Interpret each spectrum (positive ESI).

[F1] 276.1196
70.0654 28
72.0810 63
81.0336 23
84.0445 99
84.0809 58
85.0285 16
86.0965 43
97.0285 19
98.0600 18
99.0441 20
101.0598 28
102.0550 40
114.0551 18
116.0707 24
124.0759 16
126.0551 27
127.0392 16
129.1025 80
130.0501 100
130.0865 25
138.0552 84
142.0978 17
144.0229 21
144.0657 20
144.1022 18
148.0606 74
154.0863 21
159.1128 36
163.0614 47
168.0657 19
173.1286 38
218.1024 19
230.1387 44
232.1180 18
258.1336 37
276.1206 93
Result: Ion formula probably C10H18N3O6+. This scan alone may not settle the call. (p = 0.76). Elutes at 0.3 min.
Peaks: m/z 70.0654 C4H8N+ | m/z 72.0810 C4H10N+ | m/z 81.0336 C5H5O+ (loss of C5H13N3O5) | m/z 84.0445 C4H6NO+ (loss of C6H12N2O5) | m/z 84.0809 C5H10N+ (loss of C5H8N2O6) | m/z 85.0285 C4H5O2+ (loss of C6H13N3O4) | m/z 86.0965 C5H12N+ (loss of C5H6N2O6) | m/z 97.0285 C5H5O2+ (loss of C5H13N3O4) | m/z 98.0600 C5H8NO+ (loss of C5H10N2O5) | m/z 99.0441 C5H7O2+ (loss of C5H11N3O4) | m/z 101.0598 C5H9O2+ (loss of C5H9N3O4) | m/z 102.0550 C4H8NO2+ (loss of C6H10N2O4) | m/z 114.0551 C5H8NO2+ (loss of C5H10N2O4) | m/z 116.0707 C5H10NO2+ (loss of C5H8N2O4) | m/z 124.0759 C7H10NO+ (loss of C3H8N2O5) | m/z 126.0551 C6H8NO2+ (loss of C4H10N2O4) | m/z 127.0392 C6H7O3+ (loss of C4H11N3O3) | m/z 129.1025 C6H13N2O+ (loss of C4H5NO5) | m/z 130.0501 C5H8NO3+ (loss of C5H10N2O3) | m/z 130.0865 C6H12NO2+ (loss of C4H6N2O4) | m/z 138.0552 C7H8NO2+ (loss of C3H10N2O4) | m/z 142.0978 C6H12N3O+ (loss of C4H6O5) | m/z 144.0657 C6H10NO3+ (loss of C4H8N2O3) | m/z 144.1022 C7H14NO2+ (loss of C3H4N2O4) | m/z 148.0606 C5H10NO4+ (loss of C5H8N2O2) | m/z 154.0863 C8H12NO2+ (loss of C2H6N2O4) | m/z 159.1128 C7H15N2O2+ (loss of C3H3NO4) | m/z 168.0657 C8H10NO3+ (loss of C2H8N2O3) | m/z 173.1286 C8H17N2O2+ (loss of C2HNO4) | m/z 218.1024 C9H16NO5+ (loss of CH2N2O) | m/z 276.1206 C10H18N3O6+ precursor

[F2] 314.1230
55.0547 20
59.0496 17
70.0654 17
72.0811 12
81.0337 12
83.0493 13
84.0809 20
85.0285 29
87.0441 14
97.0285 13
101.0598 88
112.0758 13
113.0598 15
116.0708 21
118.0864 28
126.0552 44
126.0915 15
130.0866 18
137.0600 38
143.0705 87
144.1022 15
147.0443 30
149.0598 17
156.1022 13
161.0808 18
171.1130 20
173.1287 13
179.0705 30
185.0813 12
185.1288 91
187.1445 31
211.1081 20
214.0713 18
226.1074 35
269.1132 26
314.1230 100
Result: Composition C14H20NO7+; not identified further. This scan alone may not settle the call. (p = 0.96). Elutes at 0.6 min.
Peaks: m/z 55.0547 C4H7+ | m/z 59.0496 C3H7O+ | m/z 70.0654 C4H8N+ | m/z 72.0811 C4H10N+ | m/z 81.0337 C5H5O+ | m/z 83.0493 C5H7O+ | m/z 84.0809 C5H10N+ | m/z 85.0285 C4H5O2+ | m/z 87.0441 C4H7O2+ | m/z 97.0285 C5H5O2+ | m/z 101.0598 C5H9O2+ | m/z 112.0758 C6H10NO+ | m/z 113.0598 C6H9O2+ | m/z 116.0708 C5H10NO2+ (loss of C9H10O5) | m/z 118.0864 C5H12NO2+ (loss of C9H8O5) | m/z 126.0552 C6H8NO2+ (loss of C8H12O5) | m/z 126.0915 C7H12NO+ (loss of C7H8O6) | m/z 130.0866 C6H12NO2+ (loss of C8H8O5) | m/z 137.0600 C8H9O2+ (loss of C6H11NO5) | m/z 143.0705 C7H11O3+ (loss of C7H9NO4) | m/z 144.1022 C7H14NO2+ (loss of C7H6O5) | m/z 147.0443 C9H7O2+ (loss of C5H13NO5) | m/z 149.0598 C9H9O2+ (loss of C5H11NO5) | m/z 156.1022 C8H14NO2+ (loss of C6H6O5) | m/z 161.0808 C7H13O4+ (loss of C7H7NO3) | m/z 179.0705 C10H11O3+ (loss of C4H9NO4) | m/z 185.0813 C9H13O4+ (loss of C5H7NO3) | m/z 214.0713 C9H12NO5+ (loss of C5H8O2) | m/z 226.1074 C11H16NO4+ (loss of C3H4O3) | m/z 314.1230 C14H20NO7+ precursor

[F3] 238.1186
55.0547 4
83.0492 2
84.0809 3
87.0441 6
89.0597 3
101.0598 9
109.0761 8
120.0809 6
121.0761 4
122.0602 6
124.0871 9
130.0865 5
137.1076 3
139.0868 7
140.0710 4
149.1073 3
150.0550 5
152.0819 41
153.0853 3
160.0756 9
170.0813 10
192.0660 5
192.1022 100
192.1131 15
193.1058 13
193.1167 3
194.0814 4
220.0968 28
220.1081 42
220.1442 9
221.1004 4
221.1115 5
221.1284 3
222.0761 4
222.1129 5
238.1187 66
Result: Ion formula probably C11H16N3O3+. Elutes at 0.6 min.

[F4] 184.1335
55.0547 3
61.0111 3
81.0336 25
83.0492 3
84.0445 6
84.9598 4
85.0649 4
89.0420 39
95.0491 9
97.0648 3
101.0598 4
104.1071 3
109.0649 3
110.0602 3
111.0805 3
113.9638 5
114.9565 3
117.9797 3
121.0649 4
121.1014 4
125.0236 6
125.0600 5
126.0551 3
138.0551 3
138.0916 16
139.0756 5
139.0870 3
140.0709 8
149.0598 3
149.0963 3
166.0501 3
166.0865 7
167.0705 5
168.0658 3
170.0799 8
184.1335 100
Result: Ion formula probably C10H18NO2+. This scan alone may not settle the call. (p = 0.87). Elutes at 0.7 min.
Peaks: m/z 55.0547 C4H7+ (loss of C6H11NO2) | m/z 81.0336 C5H5O+ (loss of C5H13NO) | m/z 83.0492 C5H7O+ (loss of C5H11NO) | m/z 84.0445 C4H6NO+ (loss of C6H12O) | m/z 85.0649 C5H9O+ (loss of C5H9NO) | m/z 95.0491 C6H7O+ (loss of C4H11NO) | m/z 97.0648 C6H9O+ (loss of C4H9NO) | m/z 101.0598 C5H9O2+ (loss of C5H9N) | m/z 104.1071 C5H14NO+ (loss of C5H4O) | m/z 109.0649 C7H9O+ (loss of C3H9NO) | m/z 110.0602 C6H8NO+ (loss of C4H10O) | m/z 111.0805 C7H11O+ (loss of C3H7NO) | m/z 121.0649 C8H9O+ (loss of C2H9NO) | m/z 121.1014 C9H13+ (loss of CH5NO2) | m/z 125.0600 C7H9O2+ (loss of C3H9N) | m/z 126.0551 C6H8NO2+ (loss of C4H10) | m/z 138.0916 C8H12NO+ (loss of C2H6O) | m/z 139.0756 C8H11O2+ (loss of C2H7N) | m/z 140.0709 C7H10NO2+ (loss of C3H8) | m/z 149.0963 C10H13O+ (loss of H2O + NH3) | m/z 184.1335 C10H18NO2+ precursor

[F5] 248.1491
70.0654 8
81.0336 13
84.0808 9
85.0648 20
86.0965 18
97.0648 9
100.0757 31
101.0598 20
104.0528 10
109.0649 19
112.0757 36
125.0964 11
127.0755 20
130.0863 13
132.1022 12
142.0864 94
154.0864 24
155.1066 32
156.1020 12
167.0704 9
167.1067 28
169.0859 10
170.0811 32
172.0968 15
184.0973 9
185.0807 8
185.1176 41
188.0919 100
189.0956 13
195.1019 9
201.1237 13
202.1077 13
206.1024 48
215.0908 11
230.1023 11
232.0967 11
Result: Ion formula probably C11H22NO5+. (p = 0.78). Elutes at 0.7 min.
Peaks: m/z 70.0654 C4H8N+ (loss of C7H14O5) | m/z 81.0336 C5H5O+ (loss of C6H17NO4) | m/z 84.0808 C5H10N+ (loss of C6H12O5) | m/z 85.0648 C5H9O+ (loss of C6H13NO4) | m/z 86.0965 C5H12N+ (loss of C6H10O5) | m/z 97.0648 C6H9O+ (loss of C5H13NO4) | m/z 100.0757 C5H10NO+ (loss of C6H12O4) | m/z 101.0598 C5H9O2+ (loss of C6H13NO3) | m/z 109.0649 C7H9O+ (loss of C4H13NO4) | m/z 112.0757 C6H10NO+ (loss of C5H12O4) | m/z 125.0964 C8H13O+ (loss of C3H9NO4) | m/z 127.0755 C7H11O2+ (loss of C4H11NO3) | m/z 130.0863 C6H12NO2+ (loss of C5H10O3) | m/z 132.1022 C6H14NO2+ (loss of C5H8O3) | m/z 142.0864 C7H12NO2+ (loss of C4H10O3) | m/z 154.0864 C8H12NO2+ (loss of C3H10O3) | m/z 155.1066 C9H15O2+ (loss of C2H7NO3) | m/z 156.1020 C8H14NO2+ (loss of C3H8O3) | m/z 167.0704 C9H11O3+ (loss of C2H11NO2) | m/z 167.1067 C10H15O2+ (loss of CH7NO3) | m/z 169.0859 C9H13O3+ (loss of C2H9NO2) | m/z 170.0811 C8H12NO3+ (loss of C3H10O2) | m/z 172.0968 C8H14NO3+ (loss of C3H8O2) | m/z 184.0973 C9H14NO3+ (loss of C2H8O2) | m/z 185.0807 C9H13O4+ (loss of C2H9NO) | m/z 185.1176 C10H17O3+ (loss of CH5NO2) | m/z 188.0919 C8H14NO4+ (loss of C3H8O) | m/z 195.1019 C11H15O3+ (loss of 2 H2O + NH3) | m/z 202.1077 C9H16NO4+ (loss of C2H6O) | m/z 206.1024 C8H16NO5+ (loss of C3H6)

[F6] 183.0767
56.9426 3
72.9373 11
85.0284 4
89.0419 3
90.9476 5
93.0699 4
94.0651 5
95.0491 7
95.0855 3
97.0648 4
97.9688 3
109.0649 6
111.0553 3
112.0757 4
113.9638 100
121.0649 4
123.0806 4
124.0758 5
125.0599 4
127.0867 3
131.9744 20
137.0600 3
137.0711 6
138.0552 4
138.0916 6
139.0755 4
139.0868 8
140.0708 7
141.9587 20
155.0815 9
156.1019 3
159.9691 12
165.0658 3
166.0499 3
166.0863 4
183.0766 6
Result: Composition C8H11N2O3+; not identified further. This ion alone may not settle the call. Some main peaks are unassigned, so the spectrum may be mixed. Elutes at 0.8 min.

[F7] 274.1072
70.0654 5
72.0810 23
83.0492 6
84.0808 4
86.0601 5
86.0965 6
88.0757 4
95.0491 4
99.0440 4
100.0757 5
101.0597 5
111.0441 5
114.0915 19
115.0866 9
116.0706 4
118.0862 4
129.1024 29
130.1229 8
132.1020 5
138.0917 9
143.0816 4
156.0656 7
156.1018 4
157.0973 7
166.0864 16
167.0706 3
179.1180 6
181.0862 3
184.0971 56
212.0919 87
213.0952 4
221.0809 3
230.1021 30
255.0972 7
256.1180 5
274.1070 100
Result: Ion formula probably C15H16NO4+. This scan alone may not settle the call. Elutes at 0.9 min.

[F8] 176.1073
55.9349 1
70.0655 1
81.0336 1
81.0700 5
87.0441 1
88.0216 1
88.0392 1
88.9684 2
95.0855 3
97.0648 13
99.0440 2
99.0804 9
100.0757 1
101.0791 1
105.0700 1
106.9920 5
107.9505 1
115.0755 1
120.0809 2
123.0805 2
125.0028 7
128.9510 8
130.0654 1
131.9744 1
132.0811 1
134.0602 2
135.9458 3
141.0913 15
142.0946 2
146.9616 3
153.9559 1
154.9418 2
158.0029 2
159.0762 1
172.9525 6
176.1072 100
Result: Neutral losses: C3H6 to 134.0602. Small ions: 132.0811 C9H10N+, 130.0654 C9H8N+, 123.0805 C8H11O+, 120.0809 C8H10N+, 105.0700 C8H9+, 97.0648 C6H9O+, 95.0855 C7H11+, 81.0700 C6H9+, 81.0336 C5H5O+, 70.0655 C4H8N+. Elutes at 1.1 min.

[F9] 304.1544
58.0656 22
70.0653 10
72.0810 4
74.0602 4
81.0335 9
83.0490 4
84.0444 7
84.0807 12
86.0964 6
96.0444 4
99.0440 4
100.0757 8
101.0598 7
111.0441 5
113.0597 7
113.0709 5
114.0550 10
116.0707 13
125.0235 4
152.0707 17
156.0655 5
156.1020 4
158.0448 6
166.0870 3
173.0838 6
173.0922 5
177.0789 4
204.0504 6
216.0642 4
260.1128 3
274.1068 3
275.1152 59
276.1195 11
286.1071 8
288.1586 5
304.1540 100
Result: Ion formula probably C17H22NO4+. (p = 0.78). Elutes at 1.1 min.
Peaks: m/z 58.0656 C3H8N+ | m/z 70.0653 C4H8N+ | m/z 72.0810 C4H10N+ | m/z 74.0602 C3H8NO+ | m/z 81.0335 C5H5O+ | m/z 83.0490 C5H7O+ | m/z 84.0444 C4H6NO+ | m/z 84.0807 C5H10N+ | m/z 86.0964 C5H12N+ | m/z 96.0444 C5H6NO+ | m/z 99.0440 C5H7O2+ | m/z 100.0757 C5H10NO+ | m/z 101.0598 C5H9O2+ | m/z 111.0441 C6H7O2+ (loss of C11H15NO2) | m/z 113.0597 C6H9O2+ (loss of C11H13NO2) | m/z 114.0550 C5H8NO2+ (loss of C12H14O2) | m/z 116.0707 C5H10NO2+ (loss of C12H12O2) | m/z 125.0235 C6H5O3+ (loss of C11H17NO) | m/z 152.0707 C8H10NO2+ (loss of C9H12O2) | m/z 156.0655 C7H10NO3+ (loss of C10H12O) | m/z 156.1020 C8H14NO2+ (loss of C9H8O2) | m/z 158.0448 C6H8NO4+ (loss of C11H14) | m/z 166.0870 C9H12NO2+ (loss of C8H10O2) | m/z 173.0838 C11H11NO+• | m/z 274.1068 C15H16NO4+ (loss of C2H6) | m/z 275.1152 C15H17NO4+• | m/z 304.1540 C17H22NO4+ precursor

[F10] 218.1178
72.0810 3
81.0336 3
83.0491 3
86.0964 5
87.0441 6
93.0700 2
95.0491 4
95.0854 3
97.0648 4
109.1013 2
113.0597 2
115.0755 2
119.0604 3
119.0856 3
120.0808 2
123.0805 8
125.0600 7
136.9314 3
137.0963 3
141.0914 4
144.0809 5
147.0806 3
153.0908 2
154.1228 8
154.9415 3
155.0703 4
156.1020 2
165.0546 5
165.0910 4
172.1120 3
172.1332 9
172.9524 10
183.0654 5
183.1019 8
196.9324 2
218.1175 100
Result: Ion formula probably C13H16NO2+. This scan alone may not settle the call. (p = 0.81). Elutes at 1.3 min.
Peaks: m/z 72.0810 C4H10N+ (loss of C9H6O2) | m/z 81.0336 C5H5O+ (loss of C8H11NO) | m/z 83.0491 C5H7O+ (loss of C8H9NO) | m/z 86.0964 C5H12N+ (loss of C8H4O2) | m/z 87.0441 C4H7O2+ (loss of C9H9N) | m/z 93.0700 C7H9+ (loss of C6H7NO2) | m/z 95.0491 C6H7O+ (loss of C7H9NO) | m/z 95.0854 C7H11+ (loss of C6H5NO2) | m/z 97.0648 C6H9O+ (loss of C7H7NO) | m/z 109.1013 C8H13+ (loss of C5H3NO2) | m/z 113.0597 C6H9O2+ (loss of C7H7N) | m/z 115.0755 C6H11O2+ (loss of C7H5N) | m/z 119.0856 C9H11+ (loss of C4H5NO2) | m/z 120.0808 C8H10N+ (loss of C5H6O2) | m/z 123.0805 C8H11O+ (loss of C5H5NO) | m/z 125.0600 C7H9O2+ (loss of C6H7N) | m/z 137.0963 C9H13O+ (loss of C4H3NO) | m/z 141.0914 C8H13O2+ (loss of C5H3N) | m/z 144.0809 C10H10N+ (loss of C3H6O2) | m/z 147.0806 C10H11O+ (loss of C3H5NO) | m/z 153.0908 C9H13O2+ (loss of C4H3N) | m/z 165.0910 C10H13O2+ (loss of C3H3N) | m/z 172.1120 C12H14N+ (loss of CH2O2) | m/z 218.1175 C13H16NO2+ precursor

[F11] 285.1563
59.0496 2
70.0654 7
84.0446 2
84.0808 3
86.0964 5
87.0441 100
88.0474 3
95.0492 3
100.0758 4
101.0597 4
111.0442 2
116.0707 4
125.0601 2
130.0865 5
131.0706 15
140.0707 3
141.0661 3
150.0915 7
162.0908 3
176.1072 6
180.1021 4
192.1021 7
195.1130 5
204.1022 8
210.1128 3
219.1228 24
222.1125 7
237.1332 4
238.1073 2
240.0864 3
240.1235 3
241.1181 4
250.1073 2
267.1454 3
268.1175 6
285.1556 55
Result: Ion formula probably C12H21N4O4+. (p = 0.68). Elutes at 1.3 min.
Peaks: m/z 70.0654 C4H8N+ | m/z 86.0964 C5H12N+ (loss of C7H9N3O4) | m/z 87.0441 C4H7O2+ (loss of C8H14N4O2) | m/z 130.0865 C6H12NO2+ (loss of C6H9N3O2) | m/z 131.0706 C6H11O3+ (loss of C6H10N4O) | m/z 150.0915 C9H12NO+ (loss of C3H9N3O3) | m/z 176.1072 C11H14NO+ (loss of CH7N3O3) | m/z 192.1021 C11H14NO2+ (loss of CH7N3O2) | m/z 195.1130 C10H15N2O2+ (loss of C2H6N2O2) | m/z 241.1181 C11H17N2O4+ (loss of CH4N2) | m/z 285.1556 C12H21N4O4+ precursor

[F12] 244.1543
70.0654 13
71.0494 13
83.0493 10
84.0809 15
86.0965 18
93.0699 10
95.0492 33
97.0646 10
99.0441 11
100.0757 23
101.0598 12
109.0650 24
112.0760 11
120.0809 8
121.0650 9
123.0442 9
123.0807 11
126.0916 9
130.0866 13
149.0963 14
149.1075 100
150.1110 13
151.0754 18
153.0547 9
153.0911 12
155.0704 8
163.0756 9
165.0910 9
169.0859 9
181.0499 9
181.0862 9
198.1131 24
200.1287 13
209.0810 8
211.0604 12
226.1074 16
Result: Ion formula probably C12H22NO4+. (p = 0.76). Elutes at 1.4 min.
Peaks: m/z 70.0654 C4H8N+ (loss of C8H14O4) | m/z 71.0494 C4H7O+ (loss of C8H15NO3) | m/z 83.0493 C5H7O+ (loss of C7H15NO3) | m/z 84.0809 C5H10N+ (loss of C7H12O4) | m/z 86.0965 C5H12N+ (loss of C7H10O4) | m/z 93.0699 C7H9+ (loss of C5H13NO4) | m/z 95.0492 C6H7O+ (loss of C6H15NO3) | m/z 97.0646 C6H9O+ (loss of C6H13NO3) | m/z 99.0441 C5H7O2+ (loss of C7H15NO2) | m/z 100.0757 C5H10NO+ (loss of C7H12O3) | m/z 101.0598 C5H9O2+ (loss of C7H13NO2) | m/z 109.0650 C7H9O+ (loss of C5H13NO3) | m/z 112.0760 C6H10NO+ (loss of C6H12O3) | m/z 120.0809 C8H10N+ (loss of C4H12O4) | m/z 121.0650 C8H9O+ (loss of C4H13NO3) | m/z 123.0442 C7H7O2+ (loss of C5H15NO2) | m/z 123.0807 C8H11O+ (loss of C4H11NO3) | m/z 126.0916 C7H12NO+ (loss of C5H10O3) | m/z 130.0866 C6H12NO2+ (loss of C6H10O2) | m/z 149.0963 C10H13O+ (loss of C2H9NO3) | m/z 151.0754 C9H11O2+ (loss of C3H11NO2) | m/z 153.0911 C9H13O2+ (loss of C3H9NO2) | m/z 155.0704 C8H11O3+ (loss of C4H11NO) | m/z 163.0756 C10H11O2+ (loss of C2H11NO2) | m/z 165.0910 C10H13O2+ (loss of C2H9NO2) | m/z 169.0859 C9H13O3+ (loss of C3H9NO) | m/z 181.0862 C10H13O3+ (loss of C2H9NO) | m/z 198.1131 C10H16NO3+ (loss of C2H6O) | m/z 200.1287 C10H18NO3+ (loss of C2H4O)

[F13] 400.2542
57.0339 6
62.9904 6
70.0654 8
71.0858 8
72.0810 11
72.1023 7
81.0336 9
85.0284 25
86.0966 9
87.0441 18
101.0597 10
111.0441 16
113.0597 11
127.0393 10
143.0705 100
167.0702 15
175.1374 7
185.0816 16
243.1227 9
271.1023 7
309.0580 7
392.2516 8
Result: Ion formula probably C17H38NO9+. (p = 0.68). Elutes at 1.5 min.
Peaks: m/z 57.0339 C3H5O+ | m/z 71.0858 C5H11+ | m/z 81.0336 C5H5O+ | m/z 85.0284 C4H5O2+ | m/z 87.0441 C4H7O2+ | m/z 101.0597 C5H9O2+ | m/z 111.0441 C6H7O2+ | m/z 113.0597 C6H9O2+ | m/z 127.0393 C6H7O3+ | m/z 143.0705 C7H11O3+ | m/z 167.0702 C9H11O3+ | m/z 185.0816 C9H13O4+ | m/z 271.1023 C9H19O9+ (loss of C8H19N)

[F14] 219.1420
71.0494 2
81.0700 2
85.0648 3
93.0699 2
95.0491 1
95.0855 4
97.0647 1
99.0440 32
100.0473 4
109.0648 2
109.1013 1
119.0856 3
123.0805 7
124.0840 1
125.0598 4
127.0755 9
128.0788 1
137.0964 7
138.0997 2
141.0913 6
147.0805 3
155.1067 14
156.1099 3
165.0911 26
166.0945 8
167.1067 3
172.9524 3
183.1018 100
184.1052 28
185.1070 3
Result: Likely formula C10H16O4 ([M+NH4]+, ion C10H20NO4+). The selected precursor is its M+1 isotope peak. (p = 0.92). Elutes at 1.6 min.

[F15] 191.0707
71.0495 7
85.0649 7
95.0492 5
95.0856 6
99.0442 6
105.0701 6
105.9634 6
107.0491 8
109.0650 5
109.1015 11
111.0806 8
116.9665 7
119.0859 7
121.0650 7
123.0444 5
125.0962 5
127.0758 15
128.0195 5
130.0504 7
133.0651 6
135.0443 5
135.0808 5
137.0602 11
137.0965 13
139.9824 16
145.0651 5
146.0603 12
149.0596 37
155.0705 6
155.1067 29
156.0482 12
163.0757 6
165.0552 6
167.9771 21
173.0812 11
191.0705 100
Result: Ion formula probably C11H11O3+. Elutes at 1.7 min.

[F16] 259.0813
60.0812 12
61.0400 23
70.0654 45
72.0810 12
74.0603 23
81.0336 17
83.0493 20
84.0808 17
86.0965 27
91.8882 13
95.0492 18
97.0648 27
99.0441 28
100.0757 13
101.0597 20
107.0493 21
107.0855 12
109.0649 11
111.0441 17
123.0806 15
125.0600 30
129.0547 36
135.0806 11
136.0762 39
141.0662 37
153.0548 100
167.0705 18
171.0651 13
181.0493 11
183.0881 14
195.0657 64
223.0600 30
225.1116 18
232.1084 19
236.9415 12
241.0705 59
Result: Neutral losses: H2O to 241.0705, 2 H2O to 223.0600, CH2O2 + H2O to 195.0657, C6H8O6 to 83.0493. Small ions: 153.0548 C8H9O3+, 141.0662 C6H9N2O2+, 136.0762 C8H10NO+, 129.0547 C6H9O3+, 125.0600 C7H9O2+, 123.0806 C8H11O+, 111.0441 C6H7O2+, 109.0649 C7H9O+, 107.0493 C7H7O+, 101.0597 C5H9O2+, 100.0757 C5H10NO+, 99.0441 C5H7O2+, 97.0648 C6H9O+, 95.0492 C6H7O+, 84.0808 C5H10N+, 83.0493 C5H7O+, 81.0336 C5H5O+, 74.0603 C3H8NO+, 72.0810 C4H10N+, 70.0654 C4H8N+. Elutes at 1.8 min.
